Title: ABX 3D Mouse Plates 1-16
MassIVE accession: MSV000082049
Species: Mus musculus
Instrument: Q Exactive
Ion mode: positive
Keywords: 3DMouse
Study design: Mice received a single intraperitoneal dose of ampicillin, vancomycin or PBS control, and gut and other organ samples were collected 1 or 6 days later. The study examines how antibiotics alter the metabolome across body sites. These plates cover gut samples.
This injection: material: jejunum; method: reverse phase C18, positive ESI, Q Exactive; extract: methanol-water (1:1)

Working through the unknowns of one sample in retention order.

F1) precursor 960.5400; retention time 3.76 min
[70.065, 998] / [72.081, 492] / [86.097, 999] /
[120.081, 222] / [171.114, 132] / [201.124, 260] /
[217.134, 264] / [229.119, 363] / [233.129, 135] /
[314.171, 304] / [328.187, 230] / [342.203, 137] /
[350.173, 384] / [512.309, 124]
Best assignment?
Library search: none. No formula scored well. By mass alone: 120.081 C8H10N+, 86.097 C5H12N+, 72.081 C4H10N+, 70.065 C4H8N+. Commonly read as 120.081 (phenylalanine immonium), 86.097 (leucine or isoleucine immonium), 70.065 (proline immonium), though other structures fit.

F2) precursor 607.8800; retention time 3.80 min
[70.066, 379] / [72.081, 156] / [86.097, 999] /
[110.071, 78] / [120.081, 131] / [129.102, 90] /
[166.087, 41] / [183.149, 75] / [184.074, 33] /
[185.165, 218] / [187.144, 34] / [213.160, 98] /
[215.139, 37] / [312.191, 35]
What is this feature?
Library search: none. No formula scored well. By mass alone: 120.081 C8H10N+, 110.071 C5H8N3+, 86.097 C5H12N+, 72.081 C4H10N+, 70.066 C4H8N+. Commonly read as 70.066 (proline immonium), though other structures fit.

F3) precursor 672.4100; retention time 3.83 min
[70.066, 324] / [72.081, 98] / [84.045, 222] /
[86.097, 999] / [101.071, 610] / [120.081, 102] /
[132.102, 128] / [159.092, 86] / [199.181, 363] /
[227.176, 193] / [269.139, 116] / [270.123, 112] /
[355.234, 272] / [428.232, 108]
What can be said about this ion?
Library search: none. No formula scored well. By mass alone: 159.092 C10H11N2+, 132.102 C6H14NO2+, 120.081 C8H10N+, 101.071 C4H9N2O+, 86.097 C5H12N+, 84.045 C4H6NO+, 72.081 C4H10N+, 70.066 C4H8N+. Commonly read as 84.045 (glutamate or glutamine fragment), 70.066 (proline immonium), though other structures fit.

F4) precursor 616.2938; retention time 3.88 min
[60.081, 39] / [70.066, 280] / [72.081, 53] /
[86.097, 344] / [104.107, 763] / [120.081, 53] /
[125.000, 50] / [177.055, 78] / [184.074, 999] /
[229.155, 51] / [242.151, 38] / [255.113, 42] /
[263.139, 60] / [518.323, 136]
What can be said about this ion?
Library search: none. No formula scored well. By mass alone: 120.081 C8H10N+, 104.107 C5H14NO+, 86.097 C5H12N+, 72.081 C4H10N+, 70.066 C4H8N+. Commonly read as 104.107 (choline), 70.066 (proline immonium), though other structures fit.

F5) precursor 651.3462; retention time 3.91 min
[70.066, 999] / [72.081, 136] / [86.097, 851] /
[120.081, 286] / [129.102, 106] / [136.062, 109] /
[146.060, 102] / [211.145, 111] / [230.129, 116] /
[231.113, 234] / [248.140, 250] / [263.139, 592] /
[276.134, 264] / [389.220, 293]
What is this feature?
C34H47N6O7+; most likely C34H46N6O7 as [M+H]+. No structure assigned. (p = 0.79).
Peak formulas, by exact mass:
  70.066: C4H8N+
  72.081: C4H10N+
  86.097: C5H12N+
  120.081: C8H10N+
  136.062: C5H6N5+
  146.060: C9H8NO+
  211.145: C11H19N2O2+
  230.129: C13H16N3O+
  231.113: C13H15N2O2+
  248.140: C13H18N3O2+
  263.139: C14H19N2O3+
  276.134: C14H18N3O3+

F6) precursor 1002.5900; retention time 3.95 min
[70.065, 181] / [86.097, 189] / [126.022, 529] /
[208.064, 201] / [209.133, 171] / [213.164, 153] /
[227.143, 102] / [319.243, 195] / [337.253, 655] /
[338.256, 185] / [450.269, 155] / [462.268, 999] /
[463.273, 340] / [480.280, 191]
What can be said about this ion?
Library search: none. No formula scored well. By mass alone: 86.097 C5H12N+, 70.065 C4H8N+. Commonly read as 86.097 (leucine or isoleucine immonium), 70.065 (proline immonium), though other structures fit.

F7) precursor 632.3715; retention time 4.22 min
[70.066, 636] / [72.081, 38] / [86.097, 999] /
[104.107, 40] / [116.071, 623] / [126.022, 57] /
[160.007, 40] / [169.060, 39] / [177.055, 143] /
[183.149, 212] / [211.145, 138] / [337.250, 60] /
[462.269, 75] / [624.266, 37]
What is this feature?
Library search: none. No formula scored well. By mass alone: 116.071 C5H10NO2+, 86.097 C5H12N+, 70.066 C4H8N+. Commonly read as 86.097 (leucine or isoleucine immonium), 70.066 (proline immonium), though other structures fit.

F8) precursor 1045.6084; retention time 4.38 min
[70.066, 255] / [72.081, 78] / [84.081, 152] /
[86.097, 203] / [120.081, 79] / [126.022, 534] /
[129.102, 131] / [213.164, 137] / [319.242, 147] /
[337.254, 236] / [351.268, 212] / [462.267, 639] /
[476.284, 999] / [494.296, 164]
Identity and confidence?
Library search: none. No formula scored well. By mass alone: 120.081 C8H10N+, 86.097 C5H12N+, 84.081 C5H10N+, 72.081 C4H10N+, 70.066 C4H8N+. Commonly read as 86.097 (leucine or isoleucine immonium), 84.081 (lysine or pipecolate immonium), 70.066 (proline immonium), though other structures fit.

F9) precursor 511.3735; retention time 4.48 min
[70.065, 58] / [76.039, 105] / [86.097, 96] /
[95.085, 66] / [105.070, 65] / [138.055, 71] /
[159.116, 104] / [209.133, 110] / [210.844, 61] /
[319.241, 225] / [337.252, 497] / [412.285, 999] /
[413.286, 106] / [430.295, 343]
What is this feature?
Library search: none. No formula scored well. By mass alone: 159.116 C12H15+, 138.055 C7H8NO2+, 105.070 C8H9+, 95.085 C7H11+, 86.097 C5H12N+, 76.039 C2H6NO2+, 70.065 C4H8N+.

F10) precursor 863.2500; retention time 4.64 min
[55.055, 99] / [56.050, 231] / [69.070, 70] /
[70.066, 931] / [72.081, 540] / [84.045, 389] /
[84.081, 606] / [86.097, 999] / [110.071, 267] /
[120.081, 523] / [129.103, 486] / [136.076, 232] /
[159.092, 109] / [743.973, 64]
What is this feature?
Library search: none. No formula scored well. By mass alone: 159.092 C10H11N2+, 136.076 C8H10NO+, 120.081 C8H10N+, 110.071 C5H8N3+, 86.097 C5H12N+, 84.081 C5H10N+, 84.045 C4H6NO+, 72.081 C4H10N+, 70.066 C4H8N+, 69.070 C5H9+, 56.050 C3H6N+, 55.055 C4H7+. Commonly read as 136.076 (tyrosine immonium), 120.081 (phenylalanine immonium), 110.071 (histidine immonium), though other structures fit.

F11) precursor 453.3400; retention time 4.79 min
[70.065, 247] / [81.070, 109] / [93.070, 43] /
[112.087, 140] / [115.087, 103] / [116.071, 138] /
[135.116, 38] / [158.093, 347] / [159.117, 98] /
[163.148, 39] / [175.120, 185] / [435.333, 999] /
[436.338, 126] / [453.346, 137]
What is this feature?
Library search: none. No formula scored well. By mass alone: 159.117 C12H15+, 158.093 C6H12N3O2+, 116.071 C5H10NO2+, 115.087 C5H11N2O+, 112.087 C5H10N3+, 81.070 C6H9+, 70.065 C4H8N+. Commonly read as 70.065 (proline immonium), though other structures fit.

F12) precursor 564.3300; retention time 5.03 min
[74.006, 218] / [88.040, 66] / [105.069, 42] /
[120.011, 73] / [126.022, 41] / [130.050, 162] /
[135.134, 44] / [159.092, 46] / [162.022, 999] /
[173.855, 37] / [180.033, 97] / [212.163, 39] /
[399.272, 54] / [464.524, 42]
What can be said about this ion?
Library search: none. No formula scored well. By mass alone: 130.050 C5H8NO3+, 88.040 C3H6NO2+.

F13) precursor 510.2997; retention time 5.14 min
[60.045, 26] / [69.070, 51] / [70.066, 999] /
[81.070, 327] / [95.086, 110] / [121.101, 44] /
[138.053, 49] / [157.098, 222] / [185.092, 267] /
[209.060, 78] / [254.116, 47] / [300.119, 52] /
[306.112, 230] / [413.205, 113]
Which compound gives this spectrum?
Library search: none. Ranked ion formulas (unconfirmed): C26H44N3O5S+ 0.34. By mass alone: 157.098 C7H13N2O2+, 95.086 C7H11+, 81.070 C6H9+, 70.066 C4H8N+, 69.070 C5H9+. Commonly read as 70.066 (proline immonium), though other structures fit.

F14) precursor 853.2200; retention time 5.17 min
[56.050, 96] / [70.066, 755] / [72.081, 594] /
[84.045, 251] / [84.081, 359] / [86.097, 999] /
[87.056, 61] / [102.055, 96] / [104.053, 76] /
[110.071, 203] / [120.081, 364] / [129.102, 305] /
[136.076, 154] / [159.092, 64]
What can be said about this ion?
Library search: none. No formula scored well. By mass alone: 159.092 C10H11N2+, 136.076 C8H10NO+, 120.081 C8H10N+, 110.071 C5H8N3+, 102.055 C4H8NO2+, 87.056 C3H7N2O+, 86.097 C5H12N+, 84.081 C5H10N+, 84.045 C4H6NO+, 72.081 C4H10N+, 70.066 C4H8N+, 56.050 C3H6N+. Commonly read as 136.076 (tyrosine immonium), 120.081 (phenylalanine immonium), 110.071 (histidine immonium), though other structures fit.

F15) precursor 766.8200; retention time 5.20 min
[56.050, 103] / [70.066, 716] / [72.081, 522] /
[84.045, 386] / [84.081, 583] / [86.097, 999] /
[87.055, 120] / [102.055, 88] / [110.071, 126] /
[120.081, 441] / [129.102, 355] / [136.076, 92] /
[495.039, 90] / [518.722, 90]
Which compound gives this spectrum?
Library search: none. No formula scored well. By mass alone: 136.076 C8H10NO+, 120.081 C8H10N+, 110.071 C5H8N3+, 102.055 C4H8NO2+, 87.055 C3H7N2O+, 86.097 C5H12N+, 84.081 C5H10N+, 84.045 C4H6NO+, 72.081 C4H10N+, 70.066 C4H8N+, 56.050 C3H6N+. Commonly read as 120.081 (phenylalanine immonium), 86.097 (leucine or isoleucine immonium), 84.081 (lysine or pipecolate immonium), though other structures fit.

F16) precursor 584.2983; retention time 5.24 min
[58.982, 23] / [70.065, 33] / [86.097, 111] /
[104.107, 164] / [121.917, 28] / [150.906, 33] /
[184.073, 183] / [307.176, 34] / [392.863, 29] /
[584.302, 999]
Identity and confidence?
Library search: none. Ranked ion formulas (unconfirmed): C29H47NO9P+ 0.48. By mass alone: 104.107 C5H14NO+, 86.097 C5H12N+, 70.065 C4H8N+. Commonly read as 104.107 (choline), 70.065 (proline immonium), though other structures fit.

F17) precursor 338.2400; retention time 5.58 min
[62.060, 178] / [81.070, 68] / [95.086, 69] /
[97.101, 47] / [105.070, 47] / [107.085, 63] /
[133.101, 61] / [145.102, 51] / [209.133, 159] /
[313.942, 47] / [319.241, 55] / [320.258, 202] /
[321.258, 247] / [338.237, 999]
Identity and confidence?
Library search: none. No formula scored well. By mass alone: 133.101 C10H13+, 107.085 C8H11+, 105.070 C8H9+, 97.101 C7H13+, 95.086 C7H11+, 81.070 C6H9+, 62.060 C2H8NO+.

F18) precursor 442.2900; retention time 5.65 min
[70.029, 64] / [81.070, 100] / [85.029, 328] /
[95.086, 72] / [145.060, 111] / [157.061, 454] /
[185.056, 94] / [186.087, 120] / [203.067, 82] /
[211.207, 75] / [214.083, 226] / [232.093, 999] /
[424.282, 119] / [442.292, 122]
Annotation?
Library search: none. No formula scored well. By mass alone: 157.061 C6H9N2O3+, 145.060 C5H9N2O3+, 95.086 C7H11+, 85.029 C4H5O2+, 81.070 C6H9+, 70.029 C3H4NO+.

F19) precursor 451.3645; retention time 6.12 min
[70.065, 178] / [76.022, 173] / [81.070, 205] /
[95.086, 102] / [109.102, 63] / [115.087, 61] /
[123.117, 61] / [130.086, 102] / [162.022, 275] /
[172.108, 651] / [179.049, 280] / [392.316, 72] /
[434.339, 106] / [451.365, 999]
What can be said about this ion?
C25H47N4O3+; most likely C25H46N4O3 as [M+H]+. No structure assigned. (p = 0.78).
Peak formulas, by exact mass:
  70.065: C4H8N+
  81.070: C6H9+
  95.086: C7H11+
  109.102: C8H13+
  115.087: C5H11N2O+
  123.117: C9H15+
  130.086: C6H12NO2+
  172.108: C7H14N3O2+
  179.049: C13H7O+
  392.316: C24H42NO3+ loss of CH5N3
  434.339: C25H44N3O3+ loss of NH3
  451.365: C25H47N4O3+ (precursor)

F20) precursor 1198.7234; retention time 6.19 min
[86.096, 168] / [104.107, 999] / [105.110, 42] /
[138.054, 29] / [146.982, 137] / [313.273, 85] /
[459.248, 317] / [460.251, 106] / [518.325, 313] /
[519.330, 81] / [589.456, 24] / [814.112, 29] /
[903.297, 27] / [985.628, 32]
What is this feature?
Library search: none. No formula scored well. By mass alone: 104.107 C5H14NO+, 86.096 C5H12N+. Commonly read as 104.107 (choline), 86.096 (leucine or isoleucine immonium), though other structures fit.

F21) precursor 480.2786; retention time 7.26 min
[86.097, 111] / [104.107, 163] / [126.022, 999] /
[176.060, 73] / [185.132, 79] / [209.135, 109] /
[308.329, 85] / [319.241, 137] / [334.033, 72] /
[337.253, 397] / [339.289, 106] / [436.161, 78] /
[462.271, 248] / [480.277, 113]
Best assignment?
Tentatively taurohyocholic acid, CC(CCC(=O)NCCS(=O)(=O)O)C1CCC2C3C(O)C(O)C4CC(O)CCC4(C)C3CCC12C or a related isomer (C26H45NO7S, [M+H-2H2O]+). Likely class: Steroids and steroid derivatives. (p = 0.58).
Peak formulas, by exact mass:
  86.097: C5H12N+
  104.107: C5H14NO+
  126.022: C2H8NO3S+
  185.132: C14H17+
  337.253: C24H33O+ loss of C2H9NO4S
  339.289: C21H39O3+ loss of C5H3NO2S
  480.277: C26H42NO5S+ (precursor)
Ranked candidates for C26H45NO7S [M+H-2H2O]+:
  taurohyocholic acid, CC(CCC(=O)NCCS(=O)(=O)O)C1CCC2C3C(O)C(O)C4CC(O)CCC4(C)C3CCC12C, p=11%
  Taurocholic acid, CC(CCC(=O)NCCS(=O)(=O)O)C1CCC2C3C(O)CC4CC(O)CCC4(C)C3CC(O)C12C, p=3%
  other, p=86%

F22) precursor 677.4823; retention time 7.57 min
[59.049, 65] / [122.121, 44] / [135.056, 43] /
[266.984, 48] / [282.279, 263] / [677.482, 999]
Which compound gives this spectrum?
The ion is C34H70NaO11+. Another ion of the same compound would help confirm this.

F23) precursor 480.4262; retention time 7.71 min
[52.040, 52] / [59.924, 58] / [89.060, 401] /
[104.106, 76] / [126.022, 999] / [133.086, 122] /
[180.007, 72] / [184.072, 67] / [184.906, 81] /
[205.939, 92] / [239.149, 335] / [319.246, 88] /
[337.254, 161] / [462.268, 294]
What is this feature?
Tentative composition C26H58NO6+. Much of the strong signal is not assigned to this ion.

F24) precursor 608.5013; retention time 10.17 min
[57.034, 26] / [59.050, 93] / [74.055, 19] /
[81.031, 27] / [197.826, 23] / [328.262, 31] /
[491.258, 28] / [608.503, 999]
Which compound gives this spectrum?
C38H67NNaO3+; most likely C38H67NO3 as [M+Na]+. No structure assigned. Likely class: Fatty Acyls. Another ion of the same compound would help confirm this. (p = 0.86).
Peak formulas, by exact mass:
  57.034: C3H5O+
  59.050: C3H7O+
  81.031: C3H6NaO+
  328.262: C20H35NNaO+
  608.503: C38H67NNaO3+ (precursor)
